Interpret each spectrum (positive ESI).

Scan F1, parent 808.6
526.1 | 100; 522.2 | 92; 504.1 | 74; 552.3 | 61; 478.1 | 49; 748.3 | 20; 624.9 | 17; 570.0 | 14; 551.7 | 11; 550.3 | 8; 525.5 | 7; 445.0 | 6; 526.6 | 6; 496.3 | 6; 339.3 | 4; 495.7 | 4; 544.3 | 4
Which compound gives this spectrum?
Tentative composition C46H83NO8P+. Retention 1318 s.

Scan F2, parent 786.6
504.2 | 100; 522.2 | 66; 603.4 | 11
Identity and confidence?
Tentative composition C44H85NO8P+. Retention 1496 s.

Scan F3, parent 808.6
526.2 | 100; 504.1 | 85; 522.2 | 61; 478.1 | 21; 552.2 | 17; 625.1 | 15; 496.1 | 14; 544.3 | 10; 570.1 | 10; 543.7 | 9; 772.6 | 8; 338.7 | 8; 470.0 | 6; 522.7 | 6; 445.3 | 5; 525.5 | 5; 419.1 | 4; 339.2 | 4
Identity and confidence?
Tentative composition C46H83NO8P+. Retention 1310 s.

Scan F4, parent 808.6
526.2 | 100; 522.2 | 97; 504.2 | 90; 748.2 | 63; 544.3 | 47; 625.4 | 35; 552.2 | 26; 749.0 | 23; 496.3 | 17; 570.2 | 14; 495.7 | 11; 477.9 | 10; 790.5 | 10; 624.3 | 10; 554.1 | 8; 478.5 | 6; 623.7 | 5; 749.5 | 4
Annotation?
Tentative composition C46H83NO8P+. Retention 1340 s.

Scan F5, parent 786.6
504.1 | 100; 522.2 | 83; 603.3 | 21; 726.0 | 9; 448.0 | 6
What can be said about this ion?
Tentative composition C44H85NO8P+. Retention 1499 s.

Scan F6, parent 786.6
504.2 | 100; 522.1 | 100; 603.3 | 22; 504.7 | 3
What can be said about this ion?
Tentative composition C44H85NO8P+. Retention 1510 s.

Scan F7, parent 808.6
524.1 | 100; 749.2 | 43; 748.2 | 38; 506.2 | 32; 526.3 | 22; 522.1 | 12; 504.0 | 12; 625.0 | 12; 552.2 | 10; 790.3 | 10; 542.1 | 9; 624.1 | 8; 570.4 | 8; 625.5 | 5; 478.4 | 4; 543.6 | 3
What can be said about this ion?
Tentative composition C46H83NO8P+. Retention 1356 s.

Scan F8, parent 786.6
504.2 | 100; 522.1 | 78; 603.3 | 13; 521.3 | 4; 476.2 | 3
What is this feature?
Tentative composition C44H85NO8P+. Retention 1509 s.

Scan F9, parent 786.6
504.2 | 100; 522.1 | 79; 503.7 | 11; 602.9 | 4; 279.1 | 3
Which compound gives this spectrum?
Tentative composition C44H85NO8P+. Retention 1520 s.

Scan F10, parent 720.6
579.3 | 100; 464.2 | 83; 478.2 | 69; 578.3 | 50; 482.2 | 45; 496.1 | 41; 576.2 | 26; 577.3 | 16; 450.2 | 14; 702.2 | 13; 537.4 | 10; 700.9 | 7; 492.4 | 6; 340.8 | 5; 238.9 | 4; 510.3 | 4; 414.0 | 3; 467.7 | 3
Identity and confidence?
Tentative composition C39H79NO8P+. A better scan would help confirm this. Retention 1361 s.

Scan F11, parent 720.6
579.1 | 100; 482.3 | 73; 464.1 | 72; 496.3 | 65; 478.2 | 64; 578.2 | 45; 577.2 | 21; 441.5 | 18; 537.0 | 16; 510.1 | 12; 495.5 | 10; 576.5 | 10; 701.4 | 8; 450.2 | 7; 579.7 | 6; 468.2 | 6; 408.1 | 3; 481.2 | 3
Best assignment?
Tentative composition C39H79NO8P+. Retention 1363 s.

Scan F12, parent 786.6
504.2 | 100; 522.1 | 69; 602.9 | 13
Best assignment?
Tentative composition C44H85NO8P+. Retention 1519 s.

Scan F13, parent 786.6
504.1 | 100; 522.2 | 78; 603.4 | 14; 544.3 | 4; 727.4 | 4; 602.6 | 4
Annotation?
Tentative composition C44H85NO8P+. A better scan would help confirm this. Retention 1514 s.

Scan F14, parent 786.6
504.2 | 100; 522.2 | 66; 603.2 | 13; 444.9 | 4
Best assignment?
Tentative composition C44H85NO8P+. Retention 1500 s.

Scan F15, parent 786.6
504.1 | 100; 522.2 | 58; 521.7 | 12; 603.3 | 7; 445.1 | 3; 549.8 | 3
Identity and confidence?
Tentative composition C44H85NO8P+. A better scan would help confirm this. Retention 1511 s.

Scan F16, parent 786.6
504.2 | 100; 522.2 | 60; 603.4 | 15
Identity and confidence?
Tentative composition C44H85NO8P+. Retention 1485 s.

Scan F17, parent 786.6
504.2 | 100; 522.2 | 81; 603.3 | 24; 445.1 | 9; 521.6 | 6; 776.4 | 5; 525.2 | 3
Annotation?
Tentative composition C44H85NO8P+. A better scan would help confirm this. Retention 1487 s.

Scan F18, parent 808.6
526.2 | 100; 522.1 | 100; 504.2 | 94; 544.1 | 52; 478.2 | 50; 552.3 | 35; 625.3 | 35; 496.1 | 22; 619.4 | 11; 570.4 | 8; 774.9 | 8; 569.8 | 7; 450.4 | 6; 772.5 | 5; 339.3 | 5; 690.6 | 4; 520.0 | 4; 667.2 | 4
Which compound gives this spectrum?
Tentative composition C46H83NO8P+. Retention 1305 s.

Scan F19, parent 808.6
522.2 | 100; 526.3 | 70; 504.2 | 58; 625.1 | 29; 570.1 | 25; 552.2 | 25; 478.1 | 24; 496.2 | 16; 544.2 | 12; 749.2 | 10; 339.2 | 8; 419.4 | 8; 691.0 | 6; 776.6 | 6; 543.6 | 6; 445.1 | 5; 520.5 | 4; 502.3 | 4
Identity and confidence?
Tentative composition C46H83NO8P+. Retention 1313 s.

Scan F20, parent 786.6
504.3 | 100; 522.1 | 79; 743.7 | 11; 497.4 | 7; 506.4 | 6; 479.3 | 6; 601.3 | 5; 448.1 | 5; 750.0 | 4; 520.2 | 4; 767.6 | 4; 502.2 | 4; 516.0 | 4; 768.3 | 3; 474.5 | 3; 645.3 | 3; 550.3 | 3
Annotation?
Tentative composition C44H85NO8P+. Retention 1480 s.

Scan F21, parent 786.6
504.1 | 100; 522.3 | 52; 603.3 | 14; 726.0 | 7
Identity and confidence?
Tentative composition C44H85NO8P+. A better scan would help confirm this. Retention 1483 s.

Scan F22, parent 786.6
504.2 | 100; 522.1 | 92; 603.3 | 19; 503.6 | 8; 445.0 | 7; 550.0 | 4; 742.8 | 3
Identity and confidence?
Tentative composition C44H85NO8P+. Retention 1506 s.

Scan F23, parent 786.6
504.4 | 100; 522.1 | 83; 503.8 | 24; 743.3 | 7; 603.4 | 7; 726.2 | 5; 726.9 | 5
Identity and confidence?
Tentative composition C44H85NO8P+. Retention 1486 s.

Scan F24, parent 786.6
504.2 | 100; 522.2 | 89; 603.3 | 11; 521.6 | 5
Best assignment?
Tentative composition C44H85NO8P+. Retention 1490 s.

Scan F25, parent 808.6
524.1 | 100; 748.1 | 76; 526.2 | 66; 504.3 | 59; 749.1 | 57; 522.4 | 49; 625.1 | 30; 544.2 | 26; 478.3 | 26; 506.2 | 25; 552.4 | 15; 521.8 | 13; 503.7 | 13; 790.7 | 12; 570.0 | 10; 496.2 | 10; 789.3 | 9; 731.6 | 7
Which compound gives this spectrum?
Tentative composition C46H83NO8P+. Retention 1351 s.

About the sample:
Organism or sample type: Homo sapiens
Preparation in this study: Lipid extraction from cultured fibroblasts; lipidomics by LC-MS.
Run details: material: fibroblast cells; treatment: mock infection
Dataset: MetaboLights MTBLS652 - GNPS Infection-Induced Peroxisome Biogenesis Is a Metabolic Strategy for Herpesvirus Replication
